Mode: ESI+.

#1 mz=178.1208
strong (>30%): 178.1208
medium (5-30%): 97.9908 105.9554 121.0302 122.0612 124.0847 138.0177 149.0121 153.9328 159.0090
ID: Best ion formula, uncertain: C11H16NO+. This scan alone may not settle the call. Elutes at 6.0 min.

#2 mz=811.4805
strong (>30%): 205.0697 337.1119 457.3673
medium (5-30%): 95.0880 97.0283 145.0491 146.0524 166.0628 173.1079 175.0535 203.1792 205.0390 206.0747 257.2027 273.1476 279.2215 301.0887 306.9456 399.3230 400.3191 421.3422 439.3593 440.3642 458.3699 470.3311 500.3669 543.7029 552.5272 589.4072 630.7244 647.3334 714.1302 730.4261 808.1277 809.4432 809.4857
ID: Best ion formula, uncertain: C43H71O14+. (p = 0.82). Elutes at 6.0 min.
Peak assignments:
97.0283 C5H5O2+
145.0491 C6H9O4+
203.1792 C15H23+
205.0697 C8H13O6+
273.1476 C17H21O3+
301.0887 C13H17O8+
337.1119 C13H21O10+
399.3230 C27H43O2+
421.3422 C30H45O+
439.3593 C30H47O2+
457.3673 C30H49O3+
589.4072 C35H57O7+

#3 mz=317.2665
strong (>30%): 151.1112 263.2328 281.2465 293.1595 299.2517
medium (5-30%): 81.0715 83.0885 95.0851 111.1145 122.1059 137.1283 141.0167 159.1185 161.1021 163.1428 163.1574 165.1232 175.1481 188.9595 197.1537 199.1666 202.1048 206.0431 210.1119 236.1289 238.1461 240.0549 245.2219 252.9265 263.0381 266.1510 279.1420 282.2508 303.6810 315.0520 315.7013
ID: Best ion formula, uncertain: C18H37O4+. Much of the strong signal is not assigned to this ion. Elutes at 6.0 min.

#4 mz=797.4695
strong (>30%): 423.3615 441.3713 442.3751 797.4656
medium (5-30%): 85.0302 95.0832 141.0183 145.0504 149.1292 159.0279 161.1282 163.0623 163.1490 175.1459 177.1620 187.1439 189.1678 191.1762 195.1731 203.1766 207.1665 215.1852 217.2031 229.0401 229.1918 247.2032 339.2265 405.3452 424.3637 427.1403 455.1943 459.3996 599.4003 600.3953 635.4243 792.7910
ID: Tentatively Soyasaponin III, CC1(C)CC(O)C2(C)CCC3(C)C(=CCC4C5(C)CCC(OC6OC(C(=O)O)C(O)C(O)C6OC6OC(CO)C(O)C(O)C6O)C(C)(CO)C5CCC43C)C2C1 or a related isomer (C42H68O14, [M+H]+). (p = 0.52). Elutes at 6.0 min.
Peak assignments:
141.0183 C6H5O4+
145.0504 C6H9O4+
159.0279 C6H7O5+
163.1490 C12H19+
175.1459 C13H19+
177.1620 C13H21+
195.1731 C13H23O+
247.2032 C17H27O+
423.3615 C30H47O+
441.3713 C30H49O2+
599.4003 C29H59O12+
635.4243 C40H59O6+
797.4656 C42H69O14+ (precursor)
Chance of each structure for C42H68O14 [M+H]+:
0.38 Soyasaponin III, CC1(C)CC(O)C2(C)CCC3(C)C(=CCC4C5(C)CCC(OC6OC(C(=O)O)C(O)C(O)C6OC6OC(CO)C(O)C(O)C6O)C(C)(CO)C5CCC43C)C2C1
0.13 CC1(C)CC2C3=CCC4C5(C)CCC(OC6OC(C(=O)O)C(O)C(O)C6OC6OC(CO)C(O)C(O)C6O)C(C)(CO)C5CCC4(C)C3(C)CCC2(C)CC1O
0.49 none of these

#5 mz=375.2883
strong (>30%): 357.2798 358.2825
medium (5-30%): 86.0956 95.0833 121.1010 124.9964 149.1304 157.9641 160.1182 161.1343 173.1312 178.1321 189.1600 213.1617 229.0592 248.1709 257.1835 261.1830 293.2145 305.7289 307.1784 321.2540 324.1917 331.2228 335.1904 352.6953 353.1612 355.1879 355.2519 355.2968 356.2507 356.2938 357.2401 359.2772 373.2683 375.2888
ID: Ion formula C24H39O3+; adduct and structure open. Elutes at 6.1 min.

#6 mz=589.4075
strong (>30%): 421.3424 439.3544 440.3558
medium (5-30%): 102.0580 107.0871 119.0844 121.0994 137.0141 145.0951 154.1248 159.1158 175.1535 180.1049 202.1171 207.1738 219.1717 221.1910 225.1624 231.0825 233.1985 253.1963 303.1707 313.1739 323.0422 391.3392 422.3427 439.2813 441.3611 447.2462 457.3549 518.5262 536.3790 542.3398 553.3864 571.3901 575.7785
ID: Best ion formula, uncertain: C35H57O7+. (p = 0.83). Elutes at 6.1 min.
Peak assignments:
119.0844 C9H11+
121.0994 C9H13+
159.1158 C12H15+
207.1738 C14H23O+
219.1717 C15H23O+
221.1910 C15H25O+
225.1624 C17H21+
253.1963 C19H25+
303.1707 C22H23O+
391.3392 C22H47O5+
421.3424 C30H45O+
439.3544 C30H47O2+
457.3549 C26H49O6+
553.3864 C35H53O5+ loss of 2 H2O

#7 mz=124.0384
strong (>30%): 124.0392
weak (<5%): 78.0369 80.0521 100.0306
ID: Ion formula C6H6NO2+; adduct and structure open. This scan alone may not settle the call. Elutes at 6.1 min.

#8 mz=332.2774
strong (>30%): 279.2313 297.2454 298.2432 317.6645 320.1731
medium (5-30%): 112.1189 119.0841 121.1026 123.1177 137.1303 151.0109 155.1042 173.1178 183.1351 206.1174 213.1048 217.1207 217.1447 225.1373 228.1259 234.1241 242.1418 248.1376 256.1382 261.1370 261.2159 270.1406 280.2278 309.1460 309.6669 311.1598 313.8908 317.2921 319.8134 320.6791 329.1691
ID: Best ion formula, uncertain: C18H38NO4+. Much of the strong signal is not assigned to this ion. Elutes at 6.3 min.

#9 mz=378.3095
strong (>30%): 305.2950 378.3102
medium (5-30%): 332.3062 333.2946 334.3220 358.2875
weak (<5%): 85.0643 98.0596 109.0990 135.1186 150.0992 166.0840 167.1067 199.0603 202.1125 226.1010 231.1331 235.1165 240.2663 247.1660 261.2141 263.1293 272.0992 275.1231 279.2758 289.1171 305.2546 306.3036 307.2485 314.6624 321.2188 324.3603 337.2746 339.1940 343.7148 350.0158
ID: Likely formula C22H39N3O2 ([M+H]+, ion C22H40N3O2+). Likely class: Carboxylic acids and derivatives. This scan alone may not settle the call. (p = 0.90). Elutes at 6.3 min.
Peak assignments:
85.0643 C5H9O+
98.0596 C5H8NO+
166.0840 C9H12NO2+
167.1067 C10H15O2+
240.2663 C16H34N+
279.2758 C18H35N2+ loss of C4H5NO2
305.2546 C19H33N2O+ loss of C3H7NO
305.2950 C20H37N2+ loss of C2H3NO2
332.3062 C21H38N3+ loss of CH2O2
334.3220 C21H40N3+ loss of CO2
378.3102 C22H40N3O2+ (precursor)
Chance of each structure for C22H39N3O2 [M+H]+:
0.17 CCCCCCCCCCCCCCCC1NC(C(=O)O)Cc2[nH]cnc21 (in silico)
0.83 none of these

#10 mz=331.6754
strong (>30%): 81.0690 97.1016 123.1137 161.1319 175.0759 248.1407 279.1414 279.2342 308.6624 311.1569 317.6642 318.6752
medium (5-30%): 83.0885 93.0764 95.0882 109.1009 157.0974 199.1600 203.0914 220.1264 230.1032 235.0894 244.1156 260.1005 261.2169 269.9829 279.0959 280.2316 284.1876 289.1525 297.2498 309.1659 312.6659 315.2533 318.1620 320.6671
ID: By mass alone: 109.1009 C8H13+, 97.1016 C7H13+. No confident formula. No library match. Elutes at 6.3 min.

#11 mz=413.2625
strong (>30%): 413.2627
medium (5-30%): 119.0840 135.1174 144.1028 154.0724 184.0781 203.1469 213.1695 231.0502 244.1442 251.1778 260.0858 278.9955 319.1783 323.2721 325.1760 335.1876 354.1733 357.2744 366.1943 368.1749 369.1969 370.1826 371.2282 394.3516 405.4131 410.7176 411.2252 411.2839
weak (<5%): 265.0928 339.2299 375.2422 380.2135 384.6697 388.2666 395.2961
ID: Best ion formula, uncertain: C24H38NaO4+. This scan alone may not settle the call. Elutes at 6.4 min.

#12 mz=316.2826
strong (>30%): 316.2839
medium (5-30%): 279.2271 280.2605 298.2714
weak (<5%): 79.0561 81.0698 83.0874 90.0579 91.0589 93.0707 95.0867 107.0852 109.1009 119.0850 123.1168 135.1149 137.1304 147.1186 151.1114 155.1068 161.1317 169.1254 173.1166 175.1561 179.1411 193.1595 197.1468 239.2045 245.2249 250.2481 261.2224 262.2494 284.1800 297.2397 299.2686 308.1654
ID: Best ion formula, uncertain: C18H38NO3+. (p = 0.86). Elutes at 6.4 min.
Peak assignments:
81.0698 C6H9+
93.0707 C7H9+
95.0867 C7H11+
107.0852 C8H11+
109.1009 C8H13+
119.0850 C9H11+
123.1168 C9H15+
135.1149 C10H15+
137.1304 C10H17+
151.1114 C10H15O+
155.1068 C9H15O2+
161.1317 C12H17+
173.1166 C9H17O3+
245.2249 C18H29+ loss of H9NO3
262.2494 C18H32N+ loss of 3 H2O
280.2605 C18H34NO+ loss of 2 H2O
298.2714 C18H36NO2+ loss of H2O
316.2839 C18H38NO3+ (precursor)

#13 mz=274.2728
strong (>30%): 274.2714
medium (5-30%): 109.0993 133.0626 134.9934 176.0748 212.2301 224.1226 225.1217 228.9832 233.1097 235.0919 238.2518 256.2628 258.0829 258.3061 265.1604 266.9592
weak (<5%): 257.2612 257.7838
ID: Best ion formula, uncertain: C16H36NO2+. This scan alone may not settle the call. Elutes at 6.4 min.

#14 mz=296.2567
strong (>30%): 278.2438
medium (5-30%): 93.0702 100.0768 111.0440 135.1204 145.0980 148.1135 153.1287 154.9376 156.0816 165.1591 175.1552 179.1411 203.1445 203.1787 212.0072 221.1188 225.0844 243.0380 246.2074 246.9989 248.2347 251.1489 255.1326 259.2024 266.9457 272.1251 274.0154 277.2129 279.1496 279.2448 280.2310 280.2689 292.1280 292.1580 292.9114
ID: Ion formula C18H34NO2+; adduct and structure open. Much of the strong signal is not assigned to this ion. Elutes at 6.4 min.

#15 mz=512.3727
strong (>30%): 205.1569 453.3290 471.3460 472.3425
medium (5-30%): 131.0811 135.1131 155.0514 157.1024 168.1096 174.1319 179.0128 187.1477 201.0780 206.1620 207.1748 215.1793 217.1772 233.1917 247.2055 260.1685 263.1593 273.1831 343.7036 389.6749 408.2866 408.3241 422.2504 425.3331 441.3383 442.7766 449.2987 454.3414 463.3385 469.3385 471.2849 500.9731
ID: Best ion formula, uncertain: C32H50NO4+. Another ion of the same compound would help confirm this. (p = 0.62). Elutes at 6.5 min.
Peak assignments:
187.1477 C14H19+
205.1569 C14H21O+
207.1748 C14H23O+
215.1793 C16H23+
217.1772 C12H25O3+
247.2055 C17H27O+
273.1831 C18H25O2+
408.2866 C27H38NO2+
408.3241 C28H42NO+
471.3460 C30H47O4+ loss of C2H3N
472.3425 C29H46NO4+ loss of C3H4

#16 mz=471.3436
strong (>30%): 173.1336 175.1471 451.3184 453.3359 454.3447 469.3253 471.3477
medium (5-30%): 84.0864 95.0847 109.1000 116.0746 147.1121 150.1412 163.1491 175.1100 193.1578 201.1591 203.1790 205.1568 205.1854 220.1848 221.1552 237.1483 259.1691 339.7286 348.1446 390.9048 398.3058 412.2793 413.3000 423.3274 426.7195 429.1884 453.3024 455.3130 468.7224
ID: Likely formula C30H46O4 ([M+H]+, ion C30H47O4+). Elutes at 6.5 min.

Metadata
Organism or sample type: Mus musculus
MS platform: maXis
Preparation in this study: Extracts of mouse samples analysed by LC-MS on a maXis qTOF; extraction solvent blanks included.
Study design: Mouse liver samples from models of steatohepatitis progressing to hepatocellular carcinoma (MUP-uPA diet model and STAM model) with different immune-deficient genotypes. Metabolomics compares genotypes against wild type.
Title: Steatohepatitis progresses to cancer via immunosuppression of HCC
